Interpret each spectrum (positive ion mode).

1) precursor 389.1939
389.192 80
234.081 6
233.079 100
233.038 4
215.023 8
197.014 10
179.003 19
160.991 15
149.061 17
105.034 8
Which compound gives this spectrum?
Tentative composition C20H30NaO6+. Eluted at 364 s.
Peaks:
- 105.034 C7H5O+
- 149.061 C9H9O2+
- 389.192 precursor

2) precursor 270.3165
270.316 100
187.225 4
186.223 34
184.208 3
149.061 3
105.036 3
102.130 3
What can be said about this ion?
Ion formula C18H40N+; adduct and structure open. This scan alone may not settle the call. Eluted at 365 s.
Peaks:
- 184.208 C12H26N+ (loss of C6H14)
- 186.223 C12H28N+ (loss of C6H12)
- 270.316 precursor

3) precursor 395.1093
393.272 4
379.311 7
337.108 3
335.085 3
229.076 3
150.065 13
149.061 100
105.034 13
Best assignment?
Ranked ion formulas (unconfirmed): C17H19N2O9+, score 0.34. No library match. Eluted at 373 s.

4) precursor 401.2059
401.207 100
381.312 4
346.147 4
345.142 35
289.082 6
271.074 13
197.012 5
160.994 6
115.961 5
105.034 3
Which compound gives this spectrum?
Neutral losses: C4H8 to 345.142. No confident formula. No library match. Eluted at 378 s.

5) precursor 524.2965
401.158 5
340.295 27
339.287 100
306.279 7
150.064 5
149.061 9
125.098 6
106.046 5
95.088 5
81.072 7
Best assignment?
Tentative composition C24H47NO9P+. Likely class: Glycerophospholipids. Eluted at 382 s.
Peaks:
- 125.098 C8H13O+
- 149.061 C9H9O2+
- 306.279 C20H36NO+
- 339.287 C21H39O3+ (loss of C3H8NO6P)

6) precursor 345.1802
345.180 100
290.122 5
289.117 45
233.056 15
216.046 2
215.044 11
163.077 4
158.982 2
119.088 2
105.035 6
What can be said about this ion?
Likely formula C15H31O5P ([M+Na]+, ion C15H31NaO5P+). Eluted at 383 s.
Peaks:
- 105.035 C7H5O+
- 158.982 C3H5NaO4P+ (loss of C12H26O)
- 163.077 C10H11O2+ (loss of C5H20NaO3P)
- 215.044 C7H13NaO4P+ (loss of C8H18O)
- 233.056 C7H15NaO5P+ (loss of C8H16)
- 289.117 C11H23NaO5P+ (loss of C4H8)
- 345.180 precursor
Structure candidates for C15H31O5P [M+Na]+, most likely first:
- butyl 3-dibutoxyphosphorylpropanoate, CCCCOC(=O)CCP(=O)(OCCCC)OCCCC, p=46%
- butyl 2-dibutoxyphosphorylpropanoate, CCCCOC(=O)C(C)P(=O)(OCCCC)OCCCC, p=7%
- other, p=47%

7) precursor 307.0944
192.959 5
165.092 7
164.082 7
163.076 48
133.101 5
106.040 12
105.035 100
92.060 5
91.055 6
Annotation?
[M+Na]+ of C17H16O4; best candidate, uncertain: CC(COC(=O)c1ccccc1)OC(=O)c1ccccc1. This scan alone may not settle the call. Eluted at 385 s.
Peaks:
- 91.055 C7H7+
- 105.035 C7H5O+
- 133.101 C10H13+ (loss of C7H3NaO4)
- 163.076 C10H11O2+ (loss of C7H5NaO2)
- 165.092 C10H13O2+ (loss of C7H3NaO2)
Structure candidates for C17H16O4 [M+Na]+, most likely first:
- CC(COC(=O)c1ccccc1)OC(=O)c1ccccc1, p=64%
- other, p=36%

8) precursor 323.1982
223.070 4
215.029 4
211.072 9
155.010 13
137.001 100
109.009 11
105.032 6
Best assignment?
[M+H]+ of C15H31O5P, probably butyl 3-dibutoxyphosphorylpropanoate, CCCCOC(=O)CCP(=O)(OCCCC)OCCCC. Eluted at 385 s.
Peaks:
- 137.001 C3H6O4P+ (loss of C12H26O)
- 155.010 C3H8O5P+ (loss of C12H24)
- 211.072 C7H16O5P+ (loss of C8H16)
Structure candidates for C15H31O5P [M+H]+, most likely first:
- butyl 3-dibutoxyphosphorylpropanoate, CCCCOC(=O)CCP(=O)(OCCCC)OCCCC, p=72%
- other, p=28%

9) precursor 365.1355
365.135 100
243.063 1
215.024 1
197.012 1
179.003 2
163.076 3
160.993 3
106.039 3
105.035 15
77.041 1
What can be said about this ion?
[M+Na]+ of C20H22O5; best candidate, uncertain: Di(propylene glycol) dibenzoate, CC(COCC(C)OC(=O)c1ccccc1)OC(=O)c1ccccc1. Eluted at 393 s.
Peaks:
- 105.035 C7H5O+
- 163.076 C10H11O2+
- 365.135 precursor
Structure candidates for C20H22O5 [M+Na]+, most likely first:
- Di(propylene glycol) dibenzoate, CC(COCC(C)OC(=O)c1ccccc1)OC(=O)c1ccccc1, p=54%
- 2-(2-benzoyloxypropoxy)propyl benzoate, CC(COC(=O)c1ccccc1)OCC(C)OC(=O)c1ccccc1, p=16%
- 2-(1-benzoyloxypropan-2-yloxy)propyl benzoate, CC(COC(=O)c1ccccc1)OC(C)COC(=O)c1ccccc1, p=7%
- other, p=23%

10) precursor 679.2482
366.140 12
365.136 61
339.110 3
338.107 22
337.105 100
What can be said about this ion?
Ranked ion formulas (unconfirmed): C29H43O18+, score 0.18. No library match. Eluted at 394 s.

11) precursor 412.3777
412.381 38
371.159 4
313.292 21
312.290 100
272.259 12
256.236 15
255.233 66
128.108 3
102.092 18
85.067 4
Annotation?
Tentative composition C25H50NO3+. This scan alone may not settle the call. Eluted at 394 s.
Peaks:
- 102.092 C5H12NO+
- 255.233 C16H31O2+ (loss of C9H19NO)
- 272.259 C16H34NO2+ (loss of C9H16O)
- 312.290 C19H38NO2+ (loss of C6H12O)
- 412.381 precursor
Structure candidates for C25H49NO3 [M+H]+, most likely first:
- CCCCCCCCCCCCCC(=O)OCCN1C(C)(C)CC(O)CC1(C)C (in silico), p=13%
- other, p=87%

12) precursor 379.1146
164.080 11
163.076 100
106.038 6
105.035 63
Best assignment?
Likely formula C20H20O6 ([M+Na]+, ion C20H20NaO6+). Eluted at 396 s.
Peaks:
- 105.035 C7H5O+
- 163.076 C10H11O2+
Structure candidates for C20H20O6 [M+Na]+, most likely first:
- CC(COC(=O)C(C)OC(=O)c1ccccc1)OC(=O)c1ccccc1 (in silico), p=6%
- CC(COC(=O)c1ccccc1)OC(=O)C(C)OC(=O)c1ccccc1 (in silico), p=4%
- other, p=90%

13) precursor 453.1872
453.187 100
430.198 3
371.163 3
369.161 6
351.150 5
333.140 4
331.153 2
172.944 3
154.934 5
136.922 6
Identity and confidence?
Likely formula C24H30O7 ([M+Na]+, ion C24H30NaO7+). Eluted at 398 s.

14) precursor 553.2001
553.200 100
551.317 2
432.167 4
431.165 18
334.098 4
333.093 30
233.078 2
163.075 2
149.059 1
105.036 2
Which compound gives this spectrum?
Tentative composition C28H34NaO10+. This scan alone may not settle the call. Eluted at 403 s.
Peaks:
- 105.036 C7H5O+
- 163.075 C10H11O2+
- 233.078 C11H14NaO4+
- 333.093 C15H18NaO7+
- 431.165 C21H28NaO8+ (loss of C7H6O2)
- 553.200 precursor
Structure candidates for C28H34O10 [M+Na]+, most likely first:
- bis[2-(2-benzoyloxyethoxy)ethyl] hexanedioate, O=C(CCCCC(=O)OCCOCCOC(=O)c1ccccc1)OCCOCCOC(=O)c1ccccc1, p=34%
- other, p=66%

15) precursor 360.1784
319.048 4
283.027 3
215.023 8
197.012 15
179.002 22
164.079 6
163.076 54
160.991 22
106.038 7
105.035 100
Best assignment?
[M+NH4]+ of C20H22O5; best candidate, uncertain: Di(propylene glycol) dibenzoate, CC(COCC(C)OC(=O)c1ccccc1)OC(=O)c1ccccc1. Eluted at 405 s.
Peaks:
- 105.035 C7H5O+
- 163.076 C10H11O2+ (loss of C10H15NO3)
Structure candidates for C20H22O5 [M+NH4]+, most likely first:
- Di(propylene glycol) dibenzoate, CC(COCC(C)OC(=O)c1ccccc1)OC(=O)c1ccccc1, p=59%
- 2-(2-benzoyloxypropoxy)propyl benzoate, CC(COC(=O)c1ccccc1)OCC(C)OC(=O)c1ccccc1, p=14%
- 2-(1-benzoyloxypropan-2-yloxy)propyl benzoate, CC(COC(=O)c1ccccc1)OC(C)COC(=O)c1ccccc1, p=6%
- 3-(3-benzoyloxypropoxy)propyl benzoate, O=C(OCCCOCCCOC(=O)c1ccccc1)c1ccccc1, p=4%
- other, p=17%

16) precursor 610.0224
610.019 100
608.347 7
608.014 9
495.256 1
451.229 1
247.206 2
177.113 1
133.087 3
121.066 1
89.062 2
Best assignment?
Small ions: 89.062 C4H9O2+. No confident formula. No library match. Eluted at 407 s.

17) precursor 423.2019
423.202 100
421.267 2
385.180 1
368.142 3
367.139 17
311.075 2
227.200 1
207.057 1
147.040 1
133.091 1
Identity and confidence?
Tentative composition C20H32NaO8+. This ion alone may not settle the call. Eluted at 415 s.
Peaks:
- 227.200 C14H27O2+ (loss of C6H5NaO6)
- 311.075 C12H16NaO8+ (loss of C8H16)
- 367.139 C16H24NaO8+ (loss of C4H8)
- 385.180 C17H30NaO8+ (loss of C3H2)
- 423.202 precursor

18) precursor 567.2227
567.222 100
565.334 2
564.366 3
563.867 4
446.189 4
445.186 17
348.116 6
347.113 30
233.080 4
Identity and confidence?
Likely formula C29H36O10 ([M+Na]+, ion C29H36NaO10+). This scan alone may not settle the call. Eluted at 419 s.

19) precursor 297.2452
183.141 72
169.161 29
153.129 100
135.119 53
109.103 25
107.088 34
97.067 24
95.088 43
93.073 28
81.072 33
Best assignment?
Tentative composition C18H33O3+. This scan alone may not settle the call. Much of the strong signal is not assigned to this ion. Eluted at 421 s.

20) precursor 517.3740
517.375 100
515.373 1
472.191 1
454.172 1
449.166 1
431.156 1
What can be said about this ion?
Tentative composition C26H54NaO8+. This scan alone may not settle the call. Eluted at 422 s.

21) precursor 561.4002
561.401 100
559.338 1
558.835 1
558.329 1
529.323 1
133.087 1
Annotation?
Tentative composition C28H58NaO9+. This scan alone may not settle the call. Eluted at 422 s.

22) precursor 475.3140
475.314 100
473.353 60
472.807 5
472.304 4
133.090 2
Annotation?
Tentative composition C27H43N2O5+. The call may need more than this one scan. Eluted at 426 s.

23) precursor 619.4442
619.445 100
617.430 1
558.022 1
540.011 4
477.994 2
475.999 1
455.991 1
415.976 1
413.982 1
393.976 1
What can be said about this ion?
Tentative composition C31H64NaO10+. This ion alone may not settle the call. Eluted at 430 s.

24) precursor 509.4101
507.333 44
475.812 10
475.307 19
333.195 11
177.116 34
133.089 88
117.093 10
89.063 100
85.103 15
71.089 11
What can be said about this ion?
Tentative composition C27H57O8+. This scan alone may not settle the call. Much of the strong signal is not assigned to this ion. Eluted at 435 s.

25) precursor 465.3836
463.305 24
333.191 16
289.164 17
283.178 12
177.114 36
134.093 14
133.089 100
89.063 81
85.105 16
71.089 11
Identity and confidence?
Ion formula C25H53O7+; adduct and structure open. This scan alone may not settle the call. Much of the strong signal is not assigned to this ion. Eluted at 436 s.

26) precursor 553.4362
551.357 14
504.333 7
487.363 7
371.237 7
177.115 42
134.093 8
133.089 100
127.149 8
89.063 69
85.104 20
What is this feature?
Tentative composition C29H61O9+. This scan alone may not settle the call. Much of the strong signal is not assigned to this ion. Eluted at 436 s.

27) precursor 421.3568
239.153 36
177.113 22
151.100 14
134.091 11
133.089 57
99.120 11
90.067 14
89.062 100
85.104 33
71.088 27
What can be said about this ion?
Small ions: 71.088 C5H11+. No confident formula. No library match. Eluted at 439 s.

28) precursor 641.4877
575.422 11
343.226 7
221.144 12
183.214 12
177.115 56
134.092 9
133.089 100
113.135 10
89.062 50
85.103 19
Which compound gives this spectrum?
Tentative composition C33H69O11+. This scan alone may not settle the call. Much of the strong signal is not assigned to this ion. Eluted at 441 s.

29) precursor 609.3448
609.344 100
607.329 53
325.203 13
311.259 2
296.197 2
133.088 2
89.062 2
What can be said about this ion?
Tentative composition C34H50NaO8+. Eluted at 443 s.

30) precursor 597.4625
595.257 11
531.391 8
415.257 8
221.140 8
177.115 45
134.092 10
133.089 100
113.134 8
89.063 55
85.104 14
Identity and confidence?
Tentative composition C31H65O10+. This scan alone may not settle the call. Much of the strong signal is not assigned to this ion. Eluted at 443 s.

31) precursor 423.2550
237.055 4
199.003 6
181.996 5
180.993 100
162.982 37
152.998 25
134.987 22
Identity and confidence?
Tentative composition C20H40O7P+. This scan alone may not settle the call. Much of the strong signal is not assigned to this ion. Eluted at 445 s.

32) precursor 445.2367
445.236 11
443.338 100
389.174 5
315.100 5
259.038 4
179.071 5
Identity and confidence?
Tentative composition C20H39NaO7P+. This scan alone may not settle the call. Much of the strong signal is not assigned to this ion. Eluted at 447 s.

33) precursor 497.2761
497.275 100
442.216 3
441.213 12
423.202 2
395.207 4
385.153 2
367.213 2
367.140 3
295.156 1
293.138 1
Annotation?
Likely formula C28H43O4P ([M+Na]+, ion C28H43NaO4P+). This ion alone may not settle the call. Eluted at 458 s.
Peaks:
- 367.140 C20H25NaO3P+ (loss of C8H18O)
- 385.153 C20H27NaO4P+ (loss of C8H16)
- 423.202 C24H33NaO3P+ (loss of C4H10O)
- 441.213 C24H35NaO4P+ (loss of C4H8)
- 497.275 precursor

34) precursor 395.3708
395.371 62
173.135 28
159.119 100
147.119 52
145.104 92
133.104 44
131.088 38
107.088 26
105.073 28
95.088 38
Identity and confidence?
No confident formula. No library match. Eluted at 461 s.

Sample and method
Species: Homo sapiens
Acquired on: maXis
Material: rectal swab
Method: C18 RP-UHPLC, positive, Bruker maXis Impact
Treatment: before probiotic supplement
Clinical group: pregnant
Data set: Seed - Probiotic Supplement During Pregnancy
